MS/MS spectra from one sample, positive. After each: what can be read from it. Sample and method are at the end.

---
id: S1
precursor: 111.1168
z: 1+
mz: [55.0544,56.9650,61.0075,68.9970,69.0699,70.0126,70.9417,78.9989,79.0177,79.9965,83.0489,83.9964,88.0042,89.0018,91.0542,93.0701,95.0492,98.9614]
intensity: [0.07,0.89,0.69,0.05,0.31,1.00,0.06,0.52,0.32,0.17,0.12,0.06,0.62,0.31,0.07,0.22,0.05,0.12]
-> Ion formula probably C8H15+. Possibly formed in the source. Some main peaks are unassigned, so the spectrum may be mixed. Observed at 194 s.

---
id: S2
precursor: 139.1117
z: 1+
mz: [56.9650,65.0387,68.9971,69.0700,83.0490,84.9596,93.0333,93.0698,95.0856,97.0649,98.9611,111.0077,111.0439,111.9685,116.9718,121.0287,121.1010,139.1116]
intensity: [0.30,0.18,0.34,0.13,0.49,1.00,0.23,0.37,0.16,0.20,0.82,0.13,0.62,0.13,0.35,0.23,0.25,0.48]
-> The ion is C9H15O+. Some main peaks are unassigned, so the spectrum may be mixed. Observed at 196 s.

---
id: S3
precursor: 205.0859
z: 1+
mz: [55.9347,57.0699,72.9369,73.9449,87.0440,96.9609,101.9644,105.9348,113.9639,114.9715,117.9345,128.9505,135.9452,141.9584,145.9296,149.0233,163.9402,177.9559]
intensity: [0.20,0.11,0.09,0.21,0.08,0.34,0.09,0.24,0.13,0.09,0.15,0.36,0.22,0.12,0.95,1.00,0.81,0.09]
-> Tentatively Monobutyl phthalate, CCCCOC(=O)c1ccccc1C(=O)O or a related isomer (C12H14O4, [M+H-H2O]+). Some main peaks are unassigned, so the spectrum may be mixed. Observed at 196 s.

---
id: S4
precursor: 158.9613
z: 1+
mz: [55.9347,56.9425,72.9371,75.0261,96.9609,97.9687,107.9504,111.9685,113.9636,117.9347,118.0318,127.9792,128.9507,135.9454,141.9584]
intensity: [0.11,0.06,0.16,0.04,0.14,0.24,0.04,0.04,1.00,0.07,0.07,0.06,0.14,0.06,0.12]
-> Reads as inorganic or metal-containing ion. Observed at 197 s.

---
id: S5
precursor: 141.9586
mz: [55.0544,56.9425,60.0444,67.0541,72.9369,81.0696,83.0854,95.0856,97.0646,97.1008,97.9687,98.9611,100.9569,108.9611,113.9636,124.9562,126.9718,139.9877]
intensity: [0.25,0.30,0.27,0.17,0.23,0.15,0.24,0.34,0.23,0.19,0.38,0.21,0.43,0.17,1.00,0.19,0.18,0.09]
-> Probably not a sample metabolite as such: iron adduct ion, FeC3H4NO2+. Observed at 197 s.

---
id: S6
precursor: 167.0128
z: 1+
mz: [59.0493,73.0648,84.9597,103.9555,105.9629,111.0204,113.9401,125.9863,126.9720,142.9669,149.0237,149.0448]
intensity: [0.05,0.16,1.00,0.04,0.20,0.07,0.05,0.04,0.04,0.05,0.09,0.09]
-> Formula: undetermined. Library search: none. Observed at 202 s.

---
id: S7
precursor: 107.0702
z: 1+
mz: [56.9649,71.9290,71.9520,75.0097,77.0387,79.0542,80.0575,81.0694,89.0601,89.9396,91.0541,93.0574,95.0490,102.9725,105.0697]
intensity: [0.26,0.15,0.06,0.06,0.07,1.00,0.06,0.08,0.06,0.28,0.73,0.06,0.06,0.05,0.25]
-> The ion is C4H11O3+. Some main peaks are unassigned, so the spectrum may be mixed. Observed at 197 s.

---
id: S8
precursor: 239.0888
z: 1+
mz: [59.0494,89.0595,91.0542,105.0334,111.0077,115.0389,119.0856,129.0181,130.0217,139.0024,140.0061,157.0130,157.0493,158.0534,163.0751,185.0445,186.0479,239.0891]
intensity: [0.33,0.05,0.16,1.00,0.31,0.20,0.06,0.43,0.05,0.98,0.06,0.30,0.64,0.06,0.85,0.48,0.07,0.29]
ann: ["C3H7O+","C4H9O2+","C7H7+","C7H5O+","C5H3O3+","C5H7O3+","C9H11+","C5H5O4+",null,null,null,null,"C7H9O4+",null,"C10H11O2+",null,null,"C10H16NaO5+ (precursor)"]
-> Tentatively Lactone G (AA-DEG), O=C1CCCCC(=O)OCCOCCO1 (C10H16O5, [M+Na]+). This ion alone may not settle the call. Observed at 196 s.

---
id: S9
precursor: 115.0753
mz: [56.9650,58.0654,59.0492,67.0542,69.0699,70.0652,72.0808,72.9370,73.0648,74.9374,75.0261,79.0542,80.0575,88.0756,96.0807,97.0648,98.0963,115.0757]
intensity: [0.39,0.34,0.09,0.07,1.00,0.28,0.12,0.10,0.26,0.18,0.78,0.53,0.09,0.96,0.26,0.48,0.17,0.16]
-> Neutral losses: H2O to 97.0648, 2 H2O to 79.0542, C2H2O to 73.0648, CH2O2 to 69.0699. By mass alone: 97.0648 C6H9O+, 73.0648 C4H9O+, 70.0652 C4H8N+, 69.0699 C5H9+, 67.0542 C5H7+, 59.0492 C3H7O+, 58.0654 C3H8N+. Formula: undetermined. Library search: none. Observed at 194 s.

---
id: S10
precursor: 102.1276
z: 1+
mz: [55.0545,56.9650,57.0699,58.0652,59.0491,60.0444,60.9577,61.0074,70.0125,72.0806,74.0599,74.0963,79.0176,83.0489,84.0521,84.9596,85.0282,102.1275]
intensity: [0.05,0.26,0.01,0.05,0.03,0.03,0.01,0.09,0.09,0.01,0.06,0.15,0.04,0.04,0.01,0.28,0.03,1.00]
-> The ion is C6H16N+. Observed at 199 s.

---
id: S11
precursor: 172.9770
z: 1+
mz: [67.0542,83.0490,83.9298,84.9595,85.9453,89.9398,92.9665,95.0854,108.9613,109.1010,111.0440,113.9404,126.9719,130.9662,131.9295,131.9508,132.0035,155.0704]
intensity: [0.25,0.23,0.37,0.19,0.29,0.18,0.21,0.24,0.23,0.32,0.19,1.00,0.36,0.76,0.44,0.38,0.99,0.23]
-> Probably not a sample metabolite as such: iron adduct ion, FeC4H7NO3+. Observed at 192 s.

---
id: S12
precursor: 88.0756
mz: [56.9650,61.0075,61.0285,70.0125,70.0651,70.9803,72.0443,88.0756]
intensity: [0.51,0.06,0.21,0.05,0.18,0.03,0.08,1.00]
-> Ion C4H10NO+, likely [M+H]+ of C4H9NO; structure open. Observed at 207 s.

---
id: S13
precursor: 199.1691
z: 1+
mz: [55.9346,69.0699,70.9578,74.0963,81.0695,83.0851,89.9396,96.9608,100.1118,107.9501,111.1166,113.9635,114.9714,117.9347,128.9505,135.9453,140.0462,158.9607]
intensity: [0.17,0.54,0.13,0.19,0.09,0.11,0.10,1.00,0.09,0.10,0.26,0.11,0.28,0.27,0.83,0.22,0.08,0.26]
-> Ion formula probably C12H23O2+. Some main peaks are unassigned, so the spectrum may be mixed. Observed at 191 s.

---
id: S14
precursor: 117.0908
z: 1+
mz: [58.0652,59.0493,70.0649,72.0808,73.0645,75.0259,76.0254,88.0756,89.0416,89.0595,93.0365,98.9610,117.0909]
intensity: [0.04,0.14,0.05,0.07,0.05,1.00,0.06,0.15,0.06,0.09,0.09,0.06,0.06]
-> The ion is C6H13O2+. This scan alone may not settle the call. Some main peaks are unassigned, so the spectrum may be mixed. Observed at 208 s.

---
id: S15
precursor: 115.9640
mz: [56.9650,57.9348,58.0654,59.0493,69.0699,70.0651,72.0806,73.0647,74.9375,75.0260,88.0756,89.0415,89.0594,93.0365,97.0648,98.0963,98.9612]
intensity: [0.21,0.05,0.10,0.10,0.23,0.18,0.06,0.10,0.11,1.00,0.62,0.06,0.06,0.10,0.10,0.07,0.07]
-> Formula: undetermined. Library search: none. Observed at 202 s.

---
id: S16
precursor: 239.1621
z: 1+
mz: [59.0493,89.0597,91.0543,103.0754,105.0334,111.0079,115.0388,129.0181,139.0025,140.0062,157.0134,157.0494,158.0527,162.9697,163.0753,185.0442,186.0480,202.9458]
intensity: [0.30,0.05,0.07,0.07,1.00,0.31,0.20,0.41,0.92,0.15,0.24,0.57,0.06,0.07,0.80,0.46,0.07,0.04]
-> By mass alone: 115.0388 C5H7O3+, 103.0754 C5H11O2+, 89.0597 C4H9O2+, 59.0493 C3H7O+. Formula: undetermined. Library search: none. Observed at 202 s.

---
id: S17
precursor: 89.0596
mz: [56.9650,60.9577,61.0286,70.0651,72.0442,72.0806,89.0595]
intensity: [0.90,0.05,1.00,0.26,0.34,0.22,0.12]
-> Neutral losses: C2H4 to 61.0286. By mass alone: 61.0286 C2H5O2+. Formula: undetermined. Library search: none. Observed at 192 s.

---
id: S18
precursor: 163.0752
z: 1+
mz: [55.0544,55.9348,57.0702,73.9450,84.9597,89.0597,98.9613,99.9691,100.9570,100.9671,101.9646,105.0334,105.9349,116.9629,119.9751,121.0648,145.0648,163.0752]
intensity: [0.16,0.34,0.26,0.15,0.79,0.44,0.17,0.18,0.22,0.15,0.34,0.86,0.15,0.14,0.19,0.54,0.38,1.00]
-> Ion C10H11O2+, likely [M+H]+ of C10H10O2; structure open. Observed at 198 s.

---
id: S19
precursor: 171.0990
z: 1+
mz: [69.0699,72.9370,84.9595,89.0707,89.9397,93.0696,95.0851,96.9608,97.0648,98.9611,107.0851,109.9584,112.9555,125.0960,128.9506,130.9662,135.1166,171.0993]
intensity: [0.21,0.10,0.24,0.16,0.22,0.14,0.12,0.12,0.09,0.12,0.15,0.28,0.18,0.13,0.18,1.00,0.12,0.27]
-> The ion is C7H16NaO3+. This ion alone may not settle the call. Some main peaks are unassigned, so the spectrum may be mixed. Observed at 192 s.

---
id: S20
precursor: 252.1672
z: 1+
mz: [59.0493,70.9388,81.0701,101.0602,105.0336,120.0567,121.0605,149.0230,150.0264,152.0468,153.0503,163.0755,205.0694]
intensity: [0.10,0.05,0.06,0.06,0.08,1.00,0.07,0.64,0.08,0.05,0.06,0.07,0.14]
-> By mass alone: 81.0701 C6H9+, 59.0493 C3H7O+. Formula: undetermined. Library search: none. Observed at 204 s.

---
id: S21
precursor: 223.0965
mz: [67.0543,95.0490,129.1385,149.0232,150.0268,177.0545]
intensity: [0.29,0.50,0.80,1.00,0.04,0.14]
ann: ["C5H7+","C6H7O+",null,"C8H5O3+",null,"C10H9O3+"]
-> [M+H]+ of C12H14O4, probably Diethyl phthalate, CCOC(=O)c1ccccc1C(=O)OCC. Class: Benzene and substituted derivatives. Observed at 202 s.
Ranked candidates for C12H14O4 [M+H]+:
- Diethyl phthalate, CCOC(=O)c1ccccc1C(=O)OCC (0.77)
- something else (0.23)

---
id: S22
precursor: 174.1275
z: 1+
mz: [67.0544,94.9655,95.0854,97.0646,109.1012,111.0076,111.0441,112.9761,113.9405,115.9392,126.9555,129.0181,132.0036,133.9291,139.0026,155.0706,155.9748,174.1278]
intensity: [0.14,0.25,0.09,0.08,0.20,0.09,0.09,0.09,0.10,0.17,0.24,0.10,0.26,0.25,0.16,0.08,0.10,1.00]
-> Ion formula probably C12H16N+. This scan alone may not settle the call. Observed at 194 s.

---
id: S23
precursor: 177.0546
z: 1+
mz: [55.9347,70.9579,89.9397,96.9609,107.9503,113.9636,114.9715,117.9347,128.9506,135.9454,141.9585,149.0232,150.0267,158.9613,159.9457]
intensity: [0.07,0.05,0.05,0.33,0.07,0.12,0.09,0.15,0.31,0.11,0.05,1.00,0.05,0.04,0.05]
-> Tentatively Monoethyl phthalate, CCOC(=O)c1ccccc1C(=O)O (C10H10O4, [M+H-H2O]+). Some main peaks are unassigned, so the spectrum may be mixed. Observed at 196 s.

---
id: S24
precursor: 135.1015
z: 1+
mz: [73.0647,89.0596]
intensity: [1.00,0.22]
ann: ["C4H9O+ from *CCOCC","C4H9O2+"]
-> [M+H]+ of C6H14O3, probably 2-(2-Ethoxyethoxy)ethanol, CCOCCOCCO. Observed at 203 s.
Ranked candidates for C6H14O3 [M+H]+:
- 2-(2-Ethoxyethoxy)ethanol, CCOCCOCCO (0.80)
- something else (0.20)

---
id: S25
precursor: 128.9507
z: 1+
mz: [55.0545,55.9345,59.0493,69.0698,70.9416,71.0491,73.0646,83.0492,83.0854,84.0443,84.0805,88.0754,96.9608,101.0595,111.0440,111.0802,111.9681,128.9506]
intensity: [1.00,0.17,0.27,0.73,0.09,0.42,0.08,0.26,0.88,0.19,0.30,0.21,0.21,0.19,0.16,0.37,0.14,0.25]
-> Formula: undetermined. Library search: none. Observed at 190 s.

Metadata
Listed for the study as a whole: Aspergillaceae sp., Meruliaceae sp.
MS platform: Q Exactive Plus
Preparation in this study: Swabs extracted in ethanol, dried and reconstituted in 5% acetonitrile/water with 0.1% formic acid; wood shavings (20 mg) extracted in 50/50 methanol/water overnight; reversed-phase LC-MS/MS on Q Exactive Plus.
This injection: method: reverse phase LC-MS/MS, Q Exactive Plus; extract: ethanol swab extract; material: surface swab of wetted wood coupon (microbial growth)
Dataset: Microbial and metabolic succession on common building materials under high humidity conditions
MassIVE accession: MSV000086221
